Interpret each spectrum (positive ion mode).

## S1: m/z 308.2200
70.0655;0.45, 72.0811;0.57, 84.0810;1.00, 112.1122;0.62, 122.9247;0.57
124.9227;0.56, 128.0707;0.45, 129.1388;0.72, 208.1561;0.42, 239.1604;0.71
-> Low-mass fragments fit 129.1388 C7H17N2+, 112.1122 C7H14N+, 84.0810 C5H10N+, 72.0811 C4H10N+, 70.0655 C4H8N+. RT 0.3 min.

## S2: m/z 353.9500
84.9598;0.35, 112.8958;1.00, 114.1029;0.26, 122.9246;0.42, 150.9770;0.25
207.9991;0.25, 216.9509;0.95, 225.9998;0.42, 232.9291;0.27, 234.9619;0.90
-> No confident match or formula. RT 0.3 min.

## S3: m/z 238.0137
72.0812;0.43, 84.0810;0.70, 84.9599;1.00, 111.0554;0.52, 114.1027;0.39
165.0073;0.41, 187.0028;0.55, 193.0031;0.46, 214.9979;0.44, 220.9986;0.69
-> Unassigned. RT 0.4 min.

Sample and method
Sample origin: Rattus norvegicus
Acquired on: Q Exactive
Preparation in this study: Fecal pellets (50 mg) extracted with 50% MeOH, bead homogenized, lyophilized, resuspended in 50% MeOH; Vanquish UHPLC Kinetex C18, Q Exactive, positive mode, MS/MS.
Material: feces
Project: ONR RatStudy
Keywords: Sleep Deprivation
